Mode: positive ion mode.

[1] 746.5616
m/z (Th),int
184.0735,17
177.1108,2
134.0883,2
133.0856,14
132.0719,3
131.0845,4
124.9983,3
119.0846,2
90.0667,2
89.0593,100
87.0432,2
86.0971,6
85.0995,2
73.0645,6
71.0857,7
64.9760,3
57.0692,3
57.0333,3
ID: Fragment formulas: 133.0856 C6H13O3+, 89.0593 C4H9O2+, 73.0645 C4H9O+, 71.0857 C5H11+. Tentative composition C37H80NO13+. Likely class: Organooxygen compounds. Observed at 300 s.
Chance of each structure for C37H76O13 [M+NH4]+: 16% CCCCCCCCCCCCCOCCOCCOCCOCCOCCOCCOCCOCCOCCOCCOCCOCCO; 6% CCCCCCCCCCCC(C)OCCOCCOCCOCCOCCOCCOCCOCCOCCOCCOCCOCCO (in silico); 78% none of these

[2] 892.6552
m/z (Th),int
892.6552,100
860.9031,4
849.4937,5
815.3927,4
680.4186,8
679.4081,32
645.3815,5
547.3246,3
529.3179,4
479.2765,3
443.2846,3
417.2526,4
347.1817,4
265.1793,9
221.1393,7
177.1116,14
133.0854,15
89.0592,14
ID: [M+NH4]+ of C44H90O16; a weak lead is CCCCCCCCCCCCCCOCCOCCOCCOCCOCCOCCOCCOCCOCCOCCOCCOCCOCCOCCOCCO or something close to it. This scan alone may not settle the call. Observed at 335 s.
Chance of each structure for C44H90O16 [M+NH4]+: 26% CCCCCCCCCCCCCCOCCOCCOCCOCCOCCOCCOCCOCCOCCOCCOCCOCCOCCOCCOCCO; 74% none of these

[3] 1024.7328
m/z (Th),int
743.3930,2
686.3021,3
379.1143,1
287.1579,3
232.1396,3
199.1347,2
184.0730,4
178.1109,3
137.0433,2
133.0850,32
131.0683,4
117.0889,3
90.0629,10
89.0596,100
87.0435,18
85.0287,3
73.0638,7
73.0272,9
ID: C50H106NO19+; most likely C50H102O19 as [M+NH4]+. No structure assigned. This scan alone may not settle the call. Observed at 327 s.
Chance of each structure for C50H102O19 [M+NH4]+: 24% CCCCCCCCCCCCCCOCCOCCOCCOCCOCCOCCOCCOCCOCCOCCOCCOCCOCCOCCOCCOCCOCCOCCO; 76% none of these

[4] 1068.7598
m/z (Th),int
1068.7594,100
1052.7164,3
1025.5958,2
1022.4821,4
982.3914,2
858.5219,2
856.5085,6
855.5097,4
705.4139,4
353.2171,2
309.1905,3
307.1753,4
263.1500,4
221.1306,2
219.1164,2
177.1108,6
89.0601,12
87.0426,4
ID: Tentative composition C52H110NO20+. This scan alone may not settle the call. Observed at 325 s.

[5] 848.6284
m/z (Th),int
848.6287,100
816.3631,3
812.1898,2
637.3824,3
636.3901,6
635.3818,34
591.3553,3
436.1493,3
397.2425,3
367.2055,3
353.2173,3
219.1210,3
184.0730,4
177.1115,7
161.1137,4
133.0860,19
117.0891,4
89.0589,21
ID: C42H90NO15+; most likely C42H86O15 as [M+NH4]+. No structure assigned. This scan alone may not settle the call. Observed at 340 s.
Chance of each structure for C42H86O15 [M+NH4]+: 24% CCCCCCCCCCCCCCOCCOCCOCCOCCOCCOCCOCCOCCOCCOCCOCCOCCOCCOCCO; 76% none of these

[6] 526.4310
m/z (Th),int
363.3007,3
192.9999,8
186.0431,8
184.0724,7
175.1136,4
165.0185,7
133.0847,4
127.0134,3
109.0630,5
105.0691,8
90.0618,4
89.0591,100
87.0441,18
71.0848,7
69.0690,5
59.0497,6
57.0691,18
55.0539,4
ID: [M+NH4]+ of C27H56O8; a weak lead is CCCCCCCCCCCCCOCCOCCOCCOCCOCCOCCOCCO or something close to it. Likely class: Organooxygen compounds. This scan alone may not settle the call. Observed at 317 s.
Chance of each structure for C27H56O8 [M+NH4]+: 61% CCCCCCCCCCCCCOCCOCCOCCOCCOCCOCCOCCO; 3% CC(C)CCCCCCCCCCOCCOCCOCCOCCOCCOCCOCCO; 36% none of these

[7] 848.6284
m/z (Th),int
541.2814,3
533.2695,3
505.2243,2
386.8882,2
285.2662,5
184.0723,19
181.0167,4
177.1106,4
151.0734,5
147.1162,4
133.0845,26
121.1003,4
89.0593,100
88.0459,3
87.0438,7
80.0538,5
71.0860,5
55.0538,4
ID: Tentative composition C42H90NO15+. This scan alone may not settle the call. Observed at 338 s.
Chance of each structure for C42H86O15 [M+NH4]+: 24% CCCCCCCCCCCCCCOCCOCCOCCOCCOCCOCCOCCOCCOCCOCCOCCOCCOCCOCCO; 76% none of these

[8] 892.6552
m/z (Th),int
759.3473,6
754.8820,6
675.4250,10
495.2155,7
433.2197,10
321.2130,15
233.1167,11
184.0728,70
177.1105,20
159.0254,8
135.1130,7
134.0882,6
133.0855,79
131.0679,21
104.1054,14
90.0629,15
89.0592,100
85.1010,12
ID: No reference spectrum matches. No formula scored well. Low-mass fragments fit 89.0592 C4H9O2+, 85.1010 C6H13+. Observed at 339 s.

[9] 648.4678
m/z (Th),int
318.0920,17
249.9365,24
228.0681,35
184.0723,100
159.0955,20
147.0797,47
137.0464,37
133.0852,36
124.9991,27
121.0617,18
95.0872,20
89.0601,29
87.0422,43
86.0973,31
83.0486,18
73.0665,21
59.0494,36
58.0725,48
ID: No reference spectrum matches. No formula scored well. Low-mass fragments fit 89.0601 C4H9O2+, 59.0494 C3H7O+. Observed at 300 s.

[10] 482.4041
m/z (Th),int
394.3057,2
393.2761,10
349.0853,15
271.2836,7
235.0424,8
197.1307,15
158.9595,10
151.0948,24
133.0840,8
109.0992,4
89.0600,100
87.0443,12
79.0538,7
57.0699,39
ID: C25H56NO7+; most likely C25H52O7 as [M+NH4]+. No structure assigned. Likely class: Organooxygen compounds. This scan alone may not settle the call. Observed at 324 s.
Chance of each structure for C25H52O7 [M+NH4]+: 34% CCCCCCCCCCCCCOCCOCCOCCOCCOCCOCCO; 66% none of these

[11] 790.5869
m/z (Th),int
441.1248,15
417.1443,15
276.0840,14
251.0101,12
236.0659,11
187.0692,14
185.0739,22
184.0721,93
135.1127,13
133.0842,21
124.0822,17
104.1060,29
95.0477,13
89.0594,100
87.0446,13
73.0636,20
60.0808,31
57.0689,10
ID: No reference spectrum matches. No formula scored well. Low-mass fragments fit 135.1127 C5H15N2O2+, 104.1060 C5H14NO+, 89.0594 C4H9O2+, 87.0446 C4H7O2+, 60.0808 C3H10N+. Observed at 299 s.

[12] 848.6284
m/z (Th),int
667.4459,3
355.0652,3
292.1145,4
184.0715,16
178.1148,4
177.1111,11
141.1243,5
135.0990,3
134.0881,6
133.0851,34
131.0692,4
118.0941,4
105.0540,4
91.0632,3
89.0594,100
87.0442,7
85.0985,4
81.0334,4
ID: [M+NH4]+ of C42H86O15; a weak lead is CCCCCCCCCCCCCCOCCOCCOCCOCCOCCOCCOCCOCCOCCOCCOCCOCCOCCOCCO or something close to it. This scan alone may not settle the call. Observed at 341 s.
Chance of each structure for C42H86O15 [M+NH4]+: 62% CCCCCCCCCCCCCCOCCOCCOCCOCCOCCOCCOCCOCCOCCOCCOCCOCCOCCOCCO; 38% none of these

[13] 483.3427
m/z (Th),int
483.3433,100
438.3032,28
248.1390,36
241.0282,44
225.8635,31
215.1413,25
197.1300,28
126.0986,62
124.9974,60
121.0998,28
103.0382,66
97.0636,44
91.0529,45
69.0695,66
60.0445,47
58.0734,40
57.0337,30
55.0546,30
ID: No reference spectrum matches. No formula scored well. Low-mass fragments fit 103.0382 C4H7O3+, 69.0695 C5H9+, 60.0445 C2H6NO+, 57.0337 C3H5O+, 55.0546 C4H7+. Observed at 342 s.

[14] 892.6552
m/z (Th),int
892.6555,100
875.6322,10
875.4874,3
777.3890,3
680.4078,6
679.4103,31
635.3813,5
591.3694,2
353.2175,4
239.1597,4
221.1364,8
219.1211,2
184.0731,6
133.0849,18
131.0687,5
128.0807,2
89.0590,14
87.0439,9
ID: [M+NH4]+ of C44H90O16; a weak lead is CCCCCCCCCCCCCCOCCOCCOCCOCCOCCOCCOCCOCCOCCOCCOCCOCCOCCOCCOCCO or something close to it. This scan alone may not settle the call. Observed at 336 s.
Chance of each structure for C44H90O16 [M+NH4]+: 26% CCCCCCCCCCCCCCOCCOCCOCCOCCOCCOCCOCCOCCOCCOCCOCCOCCOCCOCCOCCO; 74% none of these

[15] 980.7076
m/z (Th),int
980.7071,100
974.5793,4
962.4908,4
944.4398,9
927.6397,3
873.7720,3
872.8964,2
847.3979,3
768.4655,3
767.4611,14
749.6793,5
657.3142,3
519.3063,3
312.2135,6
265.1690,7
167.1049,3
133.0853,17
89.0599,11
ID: Tentative composition C48H102NO18+. This scan alone may not settle the call. Observed at 332 s.

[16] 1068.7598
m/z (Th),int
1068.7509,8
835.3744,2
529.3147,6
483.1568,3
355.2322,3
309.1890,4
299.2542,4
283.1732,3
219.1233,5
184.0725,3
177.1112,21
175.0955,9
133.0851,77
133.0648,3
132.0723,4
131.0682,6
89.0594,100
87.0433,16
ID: [M+NH4]+ of C52H106O20; a weak lead is CCCCCCCCCCCCCCOCCOCCOCCOCCOCCOCCOCCOCCOCCOCCOCCOCCOCCOCCOCCOCCOCCOCCOCCO or something close to it. Observed at 325 s.
Chance of each structure for C52H106O20 [M+NH4]+: 34% CCCCCCCCCCCCCCOCCOCCOCCOCCOCCOCCOCCOCCOCCOCCOCCOCCOCCOCCOCCOCCOCCOCCOCCO; 66% none of these

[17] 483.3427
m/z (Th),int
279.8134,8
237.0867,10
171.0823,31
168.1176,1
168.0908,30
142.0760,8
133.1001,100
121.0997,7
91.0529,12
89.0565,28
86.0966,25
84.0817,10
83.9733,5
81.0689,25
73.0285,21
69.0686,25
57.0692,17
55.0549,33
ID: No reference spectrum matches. No formula scored well. Low-mass fragments fit 86.0966 C5H12N+, 73.0285 C3H5O2+, 57.0692 C4H9+, 55.0549 C4H7+. Observed at 340 s.

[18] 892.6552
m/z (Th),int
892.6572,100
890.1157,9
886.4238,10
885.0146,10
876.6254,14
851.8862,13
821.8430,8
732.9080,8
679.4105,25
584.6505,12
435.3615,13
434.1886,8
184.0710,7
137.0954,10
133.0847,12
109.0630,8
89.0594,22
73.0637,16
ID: Tentative composition C44H94NO16+. This scan alone may not settle the call. Observed at 339 s.

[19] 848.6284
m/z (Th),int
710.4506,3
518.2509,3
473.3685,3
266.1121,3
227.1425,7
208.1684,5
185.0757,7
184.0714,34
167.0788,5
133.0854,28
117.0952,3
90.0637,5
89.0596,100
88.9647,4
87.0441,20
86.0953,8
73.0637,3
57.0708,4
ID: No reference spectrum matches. No formula scored well. Low-mass fragments fit 89.0596 C4H9O2+, 87.0441 C4H7O2+. Observed at 341 s.

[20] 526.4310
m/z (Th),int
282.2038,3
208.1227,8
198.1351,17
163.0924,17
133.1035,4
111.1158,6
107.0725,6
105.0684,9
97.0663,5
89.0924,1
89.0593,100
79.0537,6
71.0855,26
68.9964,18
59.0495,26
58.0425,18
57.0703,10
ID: C27H60NO8+; most likely C27H56O8 as [M+NH4]+. No structure assigned. Likely class: Organooxygen compounds. This scan alone may not settle the call. Observed at 319 s.
Chance of each structure for C27H56O8 [M+NH4]+: 17% CCCCCCCCCCCCCOCCOCCOCCOCCOCCOCCOCCO; 9% CCCCCCCCCCCC(C)OCCOCCOCCOCCOCCOCCOCCO (in silico); 74% none of these

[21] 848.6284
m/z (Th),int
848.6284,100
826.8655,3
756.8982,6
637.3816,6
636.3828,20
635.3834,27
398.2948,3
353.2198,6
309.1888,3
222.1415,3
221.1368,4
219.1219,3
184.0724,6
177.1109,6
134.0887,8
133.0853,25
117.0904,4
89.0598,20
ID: Tentative composition C42H90NO15+. This scan alone may not settle the call. Observed at 338 s.

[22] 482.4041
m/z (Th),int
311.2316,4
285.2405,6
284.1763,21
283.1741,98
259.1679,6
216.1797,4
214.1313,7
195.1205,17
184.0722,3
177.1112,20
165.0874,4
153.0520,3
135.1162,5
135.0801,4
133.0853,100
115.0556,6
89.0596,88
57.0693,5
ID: C25H56NO7+; most likely C25H52O7 as [M+NH4]+. No structure assigned. Likely class: Organooxygen compounds. Observed at 323 s.
Chance of each structure for C25H52O7 [M+NH4]+: 28% CCCCCCCCCCCCCOCCOCCOCCOCCOCCOCCO; 6% CCCCCCCCCCCC(C)OCCOCCOCCOCCOCCOCCO (in silico); 66% none of these

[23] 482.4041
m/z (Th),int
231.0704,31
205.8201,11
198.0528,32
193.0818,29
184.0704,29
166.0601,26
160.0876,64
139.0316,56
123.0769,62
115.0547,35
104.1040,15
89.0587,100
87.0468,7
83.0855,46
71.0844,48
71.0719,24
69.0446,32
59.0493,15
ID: Ion formula C25H56NO7+; adduct and structure open. This scan alone may not settle the call. Observed at 324 s.

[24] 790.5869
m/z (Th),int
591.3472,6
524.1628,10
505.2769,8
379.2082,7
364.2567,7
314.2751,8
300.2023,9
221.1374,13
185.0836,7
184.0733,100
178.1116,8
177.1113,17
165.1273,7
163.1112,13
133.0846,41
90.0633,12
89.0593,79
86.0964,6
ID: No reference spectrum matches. No formula scored well. Low-mass fragments fit 89.0593 C4H9O2+, 86.0964 C5H12N+. Observed at 299 s.

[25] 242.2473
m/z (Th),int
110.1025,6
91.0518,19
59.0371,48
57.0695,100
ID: C15H32NO+; most likely C15H31NO as [M+H]+. No structure assigned. Observed at 303 s.
Chance of each structure for C15H31NO [M+H]+: 28% N-tridecylacetamide, CCCCCCCCCCCCCNC(C)=O; 5% octapinol, CCCC(CCC)CC1CCN(CCO)CC1; 67% none of these

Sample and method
Sample origin: Tunicata
Mass spectrometer: 6545 Q-TOF LC/MS
Study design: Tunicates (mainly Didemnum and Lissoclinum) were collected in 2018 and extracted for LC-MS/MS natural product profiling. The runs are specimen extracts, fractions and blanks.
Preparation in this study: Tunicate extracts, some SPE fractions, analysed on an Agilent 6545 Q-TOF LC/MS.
Material: tunicate
Method: Agilent 6545 Q-TOF LC/MS
Data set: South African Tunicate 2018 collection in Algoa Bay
